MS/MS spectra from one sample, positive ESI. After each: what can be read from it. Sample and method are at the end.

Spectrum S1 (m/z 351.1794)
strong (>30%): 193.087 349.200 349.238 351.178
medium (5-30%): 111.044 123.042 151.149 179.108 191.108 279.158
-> By mass alone: 151.149 C11H19+. No formula scored well. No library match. RT = 8.9 min

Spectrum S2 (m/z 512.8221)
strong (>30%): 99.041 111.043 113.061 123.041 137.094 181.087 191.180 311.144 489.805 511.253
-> No formula scored well. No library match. RT = 9.8 min

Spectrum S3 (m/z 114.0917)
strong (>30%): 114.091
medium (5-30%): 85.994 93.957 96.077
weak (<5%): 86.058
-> The ion is C6H12NO+. RT = 9.8 min

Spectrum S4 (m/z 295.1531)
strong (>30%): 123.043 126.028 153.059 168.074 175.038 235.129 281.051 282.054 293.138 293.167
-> No formula scored well. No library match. RT = 6.6 min

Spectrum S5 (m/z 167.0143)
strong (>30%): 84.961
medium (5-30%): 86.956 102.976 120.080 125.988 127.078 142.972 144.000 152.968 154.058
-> Probably not a sample metabolite as such: calcium adduct ion, CaC5H7N2O2+. A better scan would help confirm this. RT = 5.3 min

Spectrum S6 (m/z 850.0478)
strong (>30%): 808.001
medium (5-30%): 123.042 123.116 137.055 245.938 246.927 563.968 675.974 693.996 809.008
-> Neutral losses: C3H6 to 808.001. By mass alone: 123.116 C9H15+. No formula scored well. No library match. RT = 6.4 min

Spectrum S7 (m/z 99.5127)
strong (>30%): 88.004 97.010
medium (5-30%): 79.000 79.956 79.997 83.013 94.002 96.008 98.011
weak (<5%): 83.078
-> No formula scored well. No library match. RT = 8.1 min

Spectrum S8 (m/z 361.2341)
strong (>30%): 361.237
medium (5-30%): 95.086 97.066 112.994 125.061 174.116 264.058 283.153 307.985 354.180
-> By mass alone: 95.086 C7H11+. No formula scored well. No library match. RT = 5.1 min

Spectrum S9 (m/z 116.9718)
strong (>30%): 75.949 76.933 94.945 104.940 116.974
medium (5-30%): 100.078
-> Reads as inorganic or metal-containing ion. RT = 10.0 min

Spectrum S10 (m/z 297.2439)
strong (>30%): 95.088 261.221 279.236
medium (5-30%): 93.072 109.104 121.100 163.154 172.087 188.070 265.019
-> No formula scored well. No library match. RT = 4.3 min

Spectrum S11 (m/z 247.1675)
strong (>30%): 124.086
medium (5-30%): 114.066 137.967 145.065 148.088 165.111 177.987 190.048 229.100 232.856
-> Ion formula probably C12H19N6+. The call may need more than this one scan. RT = 7.4 min.
Annotated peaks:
- 148.088 = C8H10N3+ (C4H9N3 lost)
- 124.086 = C6H10N3+

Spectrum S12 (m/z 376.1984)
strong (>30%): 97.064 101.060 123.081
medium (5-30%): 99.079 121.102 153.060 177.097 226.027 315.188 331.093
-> By mass alone: 121.102 C9H13+, 101.060 C5H9O2+. No formula scored well. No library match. RT = 9.9 min

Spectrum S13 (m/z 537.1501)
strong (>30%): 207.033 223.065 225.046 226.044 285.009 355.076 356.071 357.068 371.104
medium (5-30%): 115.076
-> By mass alone: 115.076 C6H11O2+. No formula scored well. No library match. RT = 7.1 min

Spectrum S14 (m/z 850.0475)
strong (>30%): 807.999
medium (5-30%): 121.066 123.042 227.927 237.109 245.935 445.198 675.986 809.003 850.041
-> Neutral losses: C3H6 to 807.999. By mass alone: 121.066 C8H9O+. No formula scored well. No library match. RT = 8.7 min

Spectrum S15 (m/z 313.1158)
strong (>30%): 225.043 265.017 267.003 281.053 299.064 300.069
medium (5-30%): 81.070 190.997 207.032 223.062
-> By mass alone: 81.070 C6H9+. No formula scored well. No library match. RT = 6.5 min

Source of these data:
Species: Eggerthella lenta
Mass spectrometer: maXis
Study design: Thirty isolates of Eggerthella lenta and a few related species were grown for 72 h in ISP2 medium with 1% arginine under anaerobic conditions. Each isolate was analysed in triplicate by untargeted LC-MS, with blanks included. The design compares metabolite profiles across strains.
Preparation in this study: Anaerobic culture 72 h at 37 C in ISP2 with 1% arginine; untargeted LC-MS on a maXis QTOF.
Strain: 1356FAA
Setting: anaerobic, 37 C
Time: 72 h
Method: maXis
Medium: ISP2 with 1% arginine
Data set: UCSF E lenta cultures of 30 isolates
Tags: culture
